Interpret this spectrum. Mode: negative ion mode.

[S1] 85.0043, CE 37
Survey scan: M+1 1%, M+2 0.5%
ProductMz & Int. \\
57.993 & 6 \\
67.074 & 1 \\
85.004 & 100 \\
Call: Likely formula C2H2N2O2 ([M-H]-, ion C2HN2O2-). It comes off at 102 s.
Annotated peaks: 85.004 C2HN2O2- (precursor); 57.993 CNO2- loss of HCN
Possible structures for C2H2N2O2 [M-H]- (probability): 1-cyano-N-hydroxyformamide, N#CC(=O)NO, p=6%; 1,2,4-oxadiazol-3-one, O=c1nco[nH]1, p=5%; 1,2,5-oxadiazol-3-one, Oc1cnon1 (in silico), p=3%; not listed, p=86%

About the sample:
Sample origin: Mus musculus
Instrument: Thermo Q Exactive Plus Orbitrap
Preparation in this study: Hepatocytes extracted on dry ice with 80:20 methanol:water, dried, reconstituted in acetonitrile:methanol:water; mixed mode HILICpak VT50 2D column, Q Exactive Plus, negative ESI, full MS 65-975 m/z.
Time: 60 min after glutamine
Genotype: GLS2 knockout
Treatment: 5 mM glutamine resupply after glutamine-free medium
Material: primary hepatocytes
Sample: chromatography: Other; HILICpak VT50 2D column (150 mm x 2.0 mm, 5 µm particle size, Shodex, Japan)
Project: GLS2KO vs WT mouse hepatocytes
Repository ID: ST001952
